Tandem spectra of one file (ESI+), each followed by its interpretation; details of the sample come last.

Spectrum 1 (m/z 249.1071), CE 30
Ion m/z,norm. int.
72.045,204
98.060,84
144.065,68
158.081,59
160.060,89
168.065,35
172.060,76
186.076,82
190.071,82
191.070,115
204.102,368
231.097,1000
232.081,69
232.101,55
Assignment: Ion C9H17N2O6+, likely [M+H]+ of C9H16N2O6; structure open. Eluted at 432 s.
Peak assignments: 231.097 = C9H15N2O5+ loss of H2O; 190.071 = C7H12NO5+ loss of C2H5NO; 186.076 = C8H12NO4+ loss of CH5NO2; 172.060 = C7H10NO4+ loss of C2H7NO2; 160.060 = C6H10NO4+ loss of C3H7NO2; 158.081 = C7H12NO3+ loss of C2H5NO3; 144.065 = C6H10NO3+; 98.060 = C5H8NO+; 72.045 = C3H6NO+

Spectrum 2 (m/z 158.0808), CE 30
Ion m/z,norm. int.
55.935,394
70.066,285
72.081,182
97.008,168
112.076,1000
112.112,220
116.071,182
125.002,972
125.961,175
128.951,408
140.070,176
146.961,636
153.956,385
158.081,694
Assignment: [M+H]+ of C7H11NO3, probably N-acetylproline, CC(=O)N1CCCC1C(=O)O. The spectrum may be mixed. Eluted at 431 s.

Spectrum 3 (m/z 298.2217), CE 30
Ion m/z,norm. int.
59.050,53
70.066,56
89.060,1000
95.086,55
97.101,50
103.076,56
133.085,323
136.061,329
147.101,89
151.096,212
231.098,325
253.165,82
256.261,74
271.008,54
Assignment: Tentative composition C13H32NO6+. Eluted at 428 s.
Peak assignments: 253.165 = C11H25O6+ loss of C2H7N; 151.096 = C6H15O4+; 147.101 = C7H15O3+; 133.085 = C6H13O3+; 103.076 = C5H11O2+; 97.101 = C7H13+; 95.086 = C7H11+; 89.060 = C4H9O2+; 59.050 = C3H7O+

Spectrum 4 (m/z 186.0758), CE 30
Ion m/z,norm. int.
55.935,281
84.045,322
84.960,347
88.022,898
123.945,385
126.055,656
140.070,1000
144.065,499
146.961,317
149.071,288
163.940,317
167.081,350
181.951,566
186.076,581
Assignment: The ion is C8H12NO4+. The spectrum may be mixed. Eluted at 425 s.

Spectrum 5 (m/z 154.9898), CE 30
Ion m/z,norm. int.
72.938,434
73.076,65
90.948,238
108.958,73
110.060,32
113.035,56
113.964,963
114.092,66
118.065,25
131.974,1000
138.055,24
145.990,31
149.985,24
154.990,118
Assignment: Likely inorganic or metal-containing ion. Eluted at 424 s.

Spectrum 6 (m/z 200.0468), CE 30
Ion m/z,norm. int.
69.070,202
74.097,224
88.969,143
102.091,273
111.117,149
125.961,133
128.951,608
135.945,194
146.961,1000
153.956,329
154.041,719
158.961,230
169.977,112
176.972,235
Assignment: Ion C9H11ClNO2+, likely [M+H]+ of C9H10ClNO2; structure open. Some main peaks are unassigned, so the spectrum may be mixed. The spectrum may be mixed. Eluted at 428 s.

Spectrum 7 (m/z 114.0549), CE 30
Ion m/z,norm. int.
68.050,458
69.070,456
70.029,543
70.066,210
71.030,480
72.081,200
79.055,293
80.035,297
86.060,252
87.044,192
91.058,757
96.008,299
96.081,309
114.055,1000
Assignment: Ion C5H8NO2+, likely [M+H]+ of C5H7NO2; structure open. The spectrum may be mixed. Eluted at 433 s.

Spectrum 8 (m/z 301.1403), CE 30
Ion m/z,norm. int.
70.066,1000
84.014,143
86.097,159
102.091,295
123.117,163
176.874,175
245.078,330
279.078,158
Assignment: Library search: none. No formula scored well. Mass differences fit C4H8 to 245.078. Fragments with one fitting formula: 123.117 C9H15+, 102.091 C5H12NO+, 86.097 C5H12N+, 70.066 C4H8N+. Often a marker: 86.097 (leucine or isoleucine immonium), 70.066 (proline immonium); isomers are possible. Eluted at 424 s.

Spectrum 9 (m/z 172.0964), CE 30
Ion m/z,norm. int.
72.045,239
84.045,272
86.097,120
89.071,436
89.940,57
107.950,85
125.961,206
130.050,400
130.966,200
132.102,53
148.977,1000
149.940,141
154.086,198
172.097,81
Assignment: The ion is C8H14NO3+. This scan alone may not settle the call. The spectrum may be mixed. Eluted at 430 s.

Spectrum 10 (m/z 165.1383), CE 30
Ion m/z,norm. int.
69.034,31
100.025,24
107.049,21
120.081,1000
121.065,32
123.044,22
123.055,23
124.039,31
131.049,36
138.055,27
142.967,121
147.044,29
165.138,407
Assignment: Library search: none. Formula candidates: C10H17N2+ (26% of fragment height). Mass differences fit C2H7N to 120.081. Fragments with one fitting formula: 120.081 C8H10N+. Often a marker: 120.081 (phenylalanine immonium); isomers are possible. The spectrum may be mixed. Eluted at 427 s.

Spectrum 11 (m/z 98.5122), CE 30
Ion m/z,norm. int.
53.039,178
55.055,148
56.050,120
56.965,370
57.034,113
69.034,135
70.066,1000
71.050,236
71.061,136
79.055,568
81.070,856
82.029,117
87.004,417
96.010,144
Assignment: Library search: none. No formula scored well. The spectrum may be mixed. Eluted at 427 s.

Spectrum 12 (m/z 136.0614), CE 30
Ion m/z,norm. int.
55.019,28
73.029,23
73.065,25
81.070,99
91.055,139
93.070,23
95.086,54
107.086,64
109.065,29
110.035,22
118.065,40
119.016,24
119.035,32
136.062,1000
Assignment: Tentative composition C5H6N5+. The spectrum may be mixed. Eluted at 430 s.

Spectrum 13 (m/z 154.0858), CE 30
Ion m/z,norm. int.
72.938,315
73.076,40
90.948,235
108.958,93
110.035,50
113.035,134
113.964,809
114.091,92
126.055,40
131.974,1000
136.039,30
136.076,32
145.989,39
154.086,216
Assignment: Tentative composition C8H12NO2+. Some main peaks are unassigned, so the spectrum may be mixed. The spectrum may be mixed. Eluted at 428 s.

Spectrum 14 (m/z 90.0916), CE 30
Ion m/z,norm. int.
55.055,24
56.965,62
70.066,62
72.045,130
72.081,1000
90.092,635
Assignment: [M+H]+ of C4H11NO, probably Dimethylethanolamine, CN(C)CCO. The spectrum may be mixed. Eluted at 431 s.
Peak assignments: 90.092 = C4H12NO+ precursor; 72.081 = C4H10N+ loss of H2O
Structure candidates for C4H11NO [M+H]+, most likely first: Dimethylethanolamine, CN(C)CCO (0.76); none of these (0.24)

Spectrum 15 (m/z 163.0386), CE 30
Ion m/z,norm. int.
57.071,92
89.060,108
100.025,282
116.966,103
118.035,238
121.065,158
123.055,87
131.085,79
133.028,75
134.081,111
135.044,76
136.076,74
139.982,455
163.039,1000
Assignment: Tentative composition C9H7O3+. This ion alone may not settle the call. The spectrum may be mixed. Eluted at 429 s.

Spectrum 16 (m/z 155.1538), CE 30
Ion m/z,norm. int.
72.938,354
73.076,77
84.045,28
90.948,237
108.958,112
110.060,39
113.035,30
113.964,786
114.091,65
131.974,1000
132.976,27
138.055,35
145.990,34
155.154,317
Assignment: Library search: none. No formula scored well. Fragments with one fitting formula: 73.076 C3H9N2+. The spectrum may be mixed. Eluted at 424 s.

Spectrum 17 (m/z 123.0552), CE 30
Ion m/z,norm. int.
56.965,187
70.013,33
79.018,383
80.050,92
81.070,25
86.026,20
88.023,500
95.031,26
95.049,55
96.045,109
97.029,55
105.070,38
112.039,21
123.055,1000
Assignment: Ion C6H7N2O+, likely [M+H]+ of C6H6N2O; structure open. Eluted at 424 s.

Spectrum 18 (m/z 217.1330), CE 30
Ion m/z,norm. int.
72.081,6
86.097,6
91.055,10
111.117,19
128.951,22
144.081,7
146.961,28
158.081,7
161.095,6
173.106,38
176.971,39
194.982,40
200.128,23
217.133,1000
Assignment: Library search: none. No formula scored well. Fragments with one fitting formula: 144.081 C10H10N+, 111.117 C8H15+, 91.055 C7H7+, 86.097 C5H12N+, 72.081 C4H10N+. Often a marker: 91.055 (benzyl or tropylium); isomers are possible. Eluted at 425 s.

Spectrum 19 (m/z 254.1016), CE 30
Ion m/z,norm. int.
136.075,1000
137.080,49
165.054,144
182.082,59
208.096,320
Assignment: [M+H]+ of C12H15NO5, probably N-Lactoyl-tyrosine (N-Lac-Tyr), CC(O)C(=O)NC(Cc1ccc(O)cc1)C(=O)O. Eluted at 432 s.
Peak assignments: 208.096 = C11H14NO3+ loss of CH2O2; 182.082 = C9H12NO3+ loss of C3H4O2; 165.054 = C9H9O3+ loss of C3H7NO2; 136.075 = C8H10NO+ tyrosine immonium
Structure candidates for C12H15NO5 [M+H]+, most likely first: N-Lactoyl-tyrosine (N-Lac-Tyr), CC(O)C(=O)NC(Cc1ccc(O)cc1)C(=O)O (0.90); none of these (0.10)

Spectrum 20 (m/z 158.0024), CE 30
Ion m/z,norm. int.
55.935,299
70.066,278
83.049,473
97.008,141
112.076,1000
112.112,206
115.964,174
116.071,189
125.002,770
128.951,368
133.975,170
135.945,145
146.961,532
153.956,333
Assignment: Probably not a sample metabolite as such: iron adduct ion, FeC5H10O2+. The spectrum may be mixed. Eluted at 424 s.

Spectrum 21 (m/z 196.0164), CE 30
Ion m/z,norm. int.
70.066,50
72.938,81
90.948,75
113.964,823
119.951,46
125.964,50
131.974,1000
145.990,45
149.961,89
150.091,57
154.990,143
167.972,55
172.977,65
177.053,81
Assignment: Likely inorganic or metal-containing ion. Eluted at 425 s.

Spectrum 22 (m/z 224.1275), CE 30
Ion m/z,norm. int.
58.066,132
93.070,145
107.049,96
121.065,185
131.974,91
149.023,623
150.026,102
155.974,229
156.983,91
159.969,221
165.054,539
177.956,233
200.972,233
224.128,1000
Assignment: Tentative composition C12H18NO3+. Eluted at 429 s.

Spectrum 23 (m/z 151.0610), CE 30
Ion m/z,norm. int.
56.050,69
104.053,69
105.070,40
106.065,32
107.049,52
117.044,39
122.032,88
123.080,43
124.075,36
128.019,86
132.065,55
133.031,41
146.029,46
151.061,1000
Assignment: Tentative composition C6H7N4O+. The call may need more than this one scan. Eluted at 431 s.

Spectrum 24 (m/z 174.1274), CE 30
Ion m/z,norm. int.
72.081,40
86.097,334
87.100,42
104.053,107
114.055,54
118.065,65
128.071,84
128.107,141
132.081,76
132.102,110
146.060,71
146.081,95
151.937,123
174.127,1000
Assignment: Tentative composition C12H16N+. The spectrum may be mixed. Eluted at 426 s.

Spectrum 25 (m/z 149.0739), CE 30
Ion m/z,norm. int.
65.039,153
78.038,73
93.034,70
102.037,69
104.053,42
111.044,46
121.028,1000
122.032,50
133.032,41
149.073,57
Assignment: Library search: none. No formula scored well. The spectrum may be mixed. Eluted at 426 s.

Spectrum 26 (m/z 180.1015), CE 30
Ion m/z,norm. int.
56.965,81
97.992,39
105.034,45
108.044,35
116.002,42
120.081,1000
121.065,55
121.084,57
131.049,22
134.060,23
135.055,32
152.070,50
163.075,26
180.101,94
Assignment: [M+H]+ of C10H13NO2; best candidate, uncertain: Methyl l-phenylalaninate, COC(=O)C(N)Cc1ccccc1. Eluted at 429 s.
Peak assignments: 180.101 = C10H14NO2+ precursor; 152.070 = C8H10NO2+ loss of C2H4; 121.065 = C8H9O+ loss of C2H5NO; 120.081 = C8H10N+ loss of C2H4O2; 105.034 = C7H5O+ loss of C3H9NO
Structure candidates for C10H13NO2 [M+H]+, most likely first: Methyl l-phenylalaninate, COC(=O)C(N)Cc1ccccc1 (0.59); none of these (0.41)

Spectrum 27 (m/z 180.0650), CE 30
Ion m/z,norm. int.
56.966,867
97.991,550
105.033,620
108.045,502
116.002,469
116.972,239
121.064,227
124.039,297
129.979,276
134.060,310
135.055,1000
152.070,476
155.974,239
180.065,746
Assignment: Ion C9H10NO3+, likely [M+H]+ of C9H9NO3; structure open. Eluted at 426 s.

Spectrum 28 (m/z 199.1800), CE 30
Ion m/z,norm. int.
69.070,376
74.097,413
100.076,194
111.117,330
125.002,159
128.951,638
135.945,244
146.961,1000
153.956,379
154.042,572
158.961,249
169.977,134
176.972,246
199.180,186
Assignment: Tentative composition C11H23N2O+. This scan alone may not settle the call. Some main peaks are unassigned, so the spectrum may be mixed. The spectrum may be mixed. Eluted at 431 s.

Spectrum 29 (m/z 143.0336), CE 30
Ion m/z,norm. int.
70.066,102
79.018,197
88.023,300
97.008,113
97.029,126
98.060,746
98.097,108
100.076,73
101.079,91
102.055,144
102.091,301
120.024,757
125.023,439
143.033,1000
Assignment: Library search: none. No formula scored well. Mass differences fit H2O to 125.023. Fragments with one fitting formula: 125.023 C6H5O3+, 97.029 C5H5O2+, 79.018 C5H3O+. The spectrum may be mixed. Eluted at 433 s.

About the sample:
Organism or sample type: Mus musculus
MS platform: Thermo Q Exactive Orbitrap
Material: kidney
Method: positive mode
Time: day 21 after surgery
Strain: C57BL/6
Treatment: unilateral ischemia-reperfusion (UIR)
Data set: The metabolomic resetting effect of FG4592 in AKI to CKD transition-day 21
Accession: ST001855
